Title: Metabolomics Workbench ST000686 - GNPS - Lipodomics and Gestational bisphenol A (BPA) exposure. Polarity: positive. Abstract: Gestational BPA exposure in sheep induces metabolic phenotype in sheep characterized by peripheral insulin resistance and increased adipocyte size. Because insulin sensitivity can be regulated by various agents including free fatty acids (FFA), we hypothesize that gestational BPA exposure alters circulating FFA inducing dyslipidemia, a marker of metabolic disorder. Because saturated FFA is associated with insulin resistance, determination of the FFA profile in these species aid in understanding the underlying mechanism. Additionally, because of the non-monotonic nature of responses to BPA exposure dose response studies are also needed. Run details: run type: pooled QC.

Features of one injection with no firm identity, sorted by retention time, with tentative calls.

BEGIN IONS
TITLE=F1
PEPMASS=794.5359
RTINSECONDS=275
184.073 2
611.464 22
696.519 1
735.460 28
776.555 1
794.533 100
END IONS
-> Likely the lipid PC 34:3;O (C42H78NO9P, [M+Na]+). Estimated probability 0.82.
Peak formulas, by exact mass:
- 794.533 precursor
- 735.460 C39H69NaO9P+ (C3H9N lost)

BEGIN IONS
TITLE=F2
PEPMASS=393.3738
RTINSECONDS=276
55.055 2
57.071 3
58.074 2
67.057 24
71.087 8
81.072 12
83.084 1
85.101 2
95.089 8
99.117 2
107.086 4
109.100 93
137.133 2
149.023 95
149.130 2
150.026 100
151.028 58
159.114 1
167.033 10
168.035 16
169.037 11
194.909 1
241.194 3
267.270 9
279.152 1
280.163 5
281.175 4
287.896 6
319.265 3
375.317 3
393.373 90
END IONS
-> Composition C26H49O2+; not identified further. Another ion of the same compound would help confirm this.

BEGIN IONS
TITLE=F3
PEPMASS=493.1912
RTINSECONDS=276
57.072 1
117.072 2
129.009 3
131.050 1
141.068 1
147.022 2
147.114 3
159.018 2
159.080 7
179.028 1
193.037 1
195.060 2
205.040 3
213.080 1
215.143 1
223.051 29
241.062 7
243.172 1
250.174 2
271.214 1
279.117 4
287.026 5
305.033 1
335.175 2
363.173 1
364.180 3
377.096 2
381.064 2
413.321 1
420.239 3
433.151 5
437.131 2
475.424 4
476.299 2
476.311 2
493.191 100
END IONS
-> [M+H]+ of C25H34O6P2; a weak lead is CC(C)(C)c1ccccc1OP1OCC2(CO1)COP(Oc1ccccc1C(C)(C)C)OC2 or something close to it. Likely class: Benzene and substituted derivatives. This scan alone may not settle the call. Estimated probability 0.50.
Structure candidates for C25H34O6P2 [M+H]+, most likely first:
- CC(C)(C)c1ccccc1OP1OCC2(CO1)COP(Oc1ccccc1C(C)(C)C)OC2 0.16
- CC(C)(C)c1ccc(OP2OCC3(COP(Oc4ccccc4)OC3)CO2)c(C(C)(C)C)c1 (in silico) 0.09
- something else 0.75
Peak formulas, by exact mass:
- 493.191 precursor
- 381.064 C17H19O6P2+
- 279.117 C22H15+
- 223.051 C11H12O3P+
- 215.143 C15H19O+
- 213.080 C7H19O3P2+
- 159.080 C11H11O+

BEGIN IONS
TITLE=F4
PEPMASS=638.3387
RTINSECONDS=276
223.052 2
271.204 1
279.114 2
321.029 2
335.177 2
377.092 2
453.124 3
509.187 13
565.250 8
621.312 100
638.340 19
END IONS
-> Ion formula probably C33H54NO7P2+. Estimated probability 0.59.
Structure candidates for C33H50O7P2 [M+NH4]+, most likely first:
- CC(C)(C)c1ccc(OP2OCC3(CO2)COP(=O)(Oc2ccc(C(C)(C)C)cc2C(C)(C)C)OC3)c(C(C)(C)C)c1 0.39
- something else 0.61
Peak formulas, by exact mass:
- 638.340 precursor
- 621.312 C33H51O7P2+ (NH3 lost)
- 565.250 C29H43O7P2+ (C4H11N lost)
- 509.187 C25H35O7P2+

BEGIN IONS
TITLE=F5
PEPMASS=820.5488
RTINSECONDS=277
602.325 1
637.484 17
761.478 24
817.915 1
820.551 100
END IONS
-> Ion formula probably C44H80NNaO9P+. This scan alone may not settle the call.

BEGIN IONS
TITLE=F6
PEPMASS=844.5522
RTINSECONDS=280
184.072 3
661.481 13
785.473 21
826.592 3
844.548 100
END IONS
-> Likely the lipid PC 38:6;O (C46H80NO9P, [M+Na]+). Estimated probability 0.79.
Peak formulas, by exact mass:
- 844.548 precursor
- 785.473 C43H71NaO9P+ (C3H9N lost)

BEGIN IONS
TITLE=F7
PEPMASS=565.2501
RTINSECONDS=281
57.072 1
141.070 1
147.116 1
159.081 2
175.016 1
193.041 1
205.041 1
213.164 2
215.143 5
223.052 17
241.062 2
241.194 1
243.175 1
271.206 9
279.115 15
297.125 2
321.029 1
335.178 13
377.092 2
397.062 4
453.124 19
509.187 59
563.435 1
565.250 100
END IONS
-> Ion formula probably C29H43O7P2+. Estimated probability 0.58.
Peak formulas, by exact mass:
- 565.250 precursor
- 509.187 C25H35O7P2+ (C4H8 lost)
- 453.124 C21H27O7P2+
- 397.062 C17H19O7P2+
- 271.206 C19H27O+
- 223.052 C11H12O3P+
- 215.143 C15H19O+

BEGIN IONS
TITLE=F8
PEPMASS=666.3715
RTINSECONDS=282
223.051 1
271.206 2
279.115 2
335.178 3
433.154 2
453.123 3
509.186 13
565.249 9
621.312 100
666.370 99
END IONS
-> Precursor loses C2H7N to 621.312. Ranked ion formulas (unconfirmed): C31H56NO14+ (score 0.37, explains 95%). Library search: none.

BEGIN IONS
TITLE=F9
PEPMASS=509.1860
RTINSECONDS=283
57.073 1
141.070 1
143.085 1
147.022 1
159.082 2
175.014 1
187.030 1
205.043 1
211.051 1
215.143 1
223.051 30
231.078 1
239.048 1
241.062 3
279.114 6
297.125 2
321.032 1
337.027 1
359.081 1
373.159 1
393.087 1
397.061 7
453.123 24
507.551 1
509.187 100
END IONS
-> Reads as metal adduct ion. Estimated probability 0.66.

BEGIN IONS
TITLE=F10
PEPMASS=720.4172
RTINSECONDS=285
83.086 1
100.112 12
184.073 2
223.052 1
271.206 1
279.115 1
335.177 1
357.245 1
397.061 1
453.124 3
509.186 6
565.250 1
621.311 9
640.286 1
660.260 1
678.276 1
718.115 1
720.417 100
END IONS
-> Fragments with one fitting formula: 100.112 C6H14N+, 83.086 C6H11+. Formula: undetermined. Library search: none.

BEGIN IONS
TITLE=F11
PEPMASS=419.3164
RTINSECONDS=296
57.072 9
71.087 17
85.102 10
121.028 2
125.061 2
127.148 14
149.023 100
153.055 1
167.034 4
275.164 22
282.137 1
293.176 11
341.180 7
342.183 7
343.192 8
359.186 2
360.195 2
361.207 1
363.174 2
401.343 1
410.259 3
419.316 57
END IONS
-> Likely Diisononyl phthalate, CC(C)CCCCCCOC(=O)c1ccccc1C(=O)OCCCCCCC(C)C or a close isomer (C26H42O4, [M+H]+). Likely class: Benzene and substituted derivatives. Estimated probability 0.75.
Structure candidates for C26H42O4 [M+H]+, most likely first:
- Diisononyl phthalate, CC(C)CCCCCCOC(=O)c1ccccc1C(=O)OCCCCCCC(C)C 0.75
- Bis(3,5,5-trimethylhexyl) phthalate, CC(CCOC(=O)c1ccccc1C(=O)OCCC(C)CC(C)(C)C)CC(C)(C)C 0.08
- something else 0.17
Peak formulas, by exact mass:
- 419.316 precursor
- 275.164 C17H23O3+
- 149.023 C8H5O3+
- 127.148 C9H19+
- 85.102 C6H13+

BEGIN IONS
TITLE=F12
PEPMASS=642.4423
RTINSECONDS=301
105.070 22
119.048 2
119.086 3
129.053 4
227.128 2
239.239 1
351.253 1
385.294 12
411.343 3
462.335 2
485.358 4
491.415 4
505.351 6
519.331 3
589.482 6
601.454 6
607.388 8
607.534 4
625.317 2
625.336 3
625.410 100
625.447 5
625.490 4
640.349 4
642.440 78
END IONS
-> Ion formula probably C38H60NO7+. Estimated probability 0.51.
Structure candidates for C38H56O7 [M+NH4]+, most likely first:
- CCCCCCCCCCCCCCCC(=O)OCC(O)C1OC(c2ccc(C)cc2)OC2COC(c3ccc(C)cc3)OC21 (in silico) 0.10
- something else 0.90
Peak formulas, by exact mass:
- 642.440 precursor
- 625.410 C38H57O7+ (NH3 lost)
- 505.351 C30H49O6+
- 385.294 C22H41O5+
- 105.070 C8H9+

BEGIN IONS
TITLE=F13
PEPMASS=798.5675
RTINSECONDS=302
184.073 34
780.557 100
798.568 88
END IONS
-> Ion C44H81NO9P+, likely [M+H]+ of C44H80NO9P; structure open. Likely class: Glycerophospholipids. Estimated probability 0.89.
Peak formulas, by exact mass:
- 798.568 precursor
- 780.557 C44H79NO8P+ (H2O lost)
- 184.073 C5H15NO4P+

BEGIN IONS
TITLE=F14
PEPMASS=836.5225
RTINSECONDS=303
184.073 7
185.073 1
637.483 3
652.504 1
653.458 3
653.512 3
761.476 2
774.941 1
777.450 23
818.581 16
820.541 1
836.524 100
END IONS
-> Likely the lipid PC 36:4;O (C44H80NO9P, [M+K]+). Another ion of the same compound would help confirm this. Estimated probability 0.77.
Peak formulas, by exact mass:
- 836.524 precursor
- 777.450 C41H71KO9P+ (C3H9N lost)

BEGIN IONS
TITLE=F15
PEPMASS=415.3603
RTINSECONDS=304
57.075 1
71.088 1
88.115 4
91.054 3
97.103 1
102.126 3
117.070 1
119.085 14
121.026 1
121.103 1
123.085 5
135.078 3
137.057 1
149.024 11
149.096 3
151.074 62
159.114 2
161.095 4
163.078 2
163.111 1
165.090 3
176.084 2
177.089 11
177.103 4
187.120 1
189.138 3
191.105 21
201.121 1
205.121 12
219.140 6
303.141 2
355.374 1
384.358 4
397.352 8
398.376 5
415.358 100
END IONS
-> Ranked ion formulas (unconfirmed): C28H47O2+ (score 0.84, explains 50%). Assuming C28H47O2+: fragment formulas: 205.121 C13H17O2+, 191.105 C12H15O2+, 165.090 C10H13O2+, 161.095 C11H13O+, 151.074 C9H11O2+, 149.096 C10H13O+, 119.085 C9H11+, 91.054 C7H7+. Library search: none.
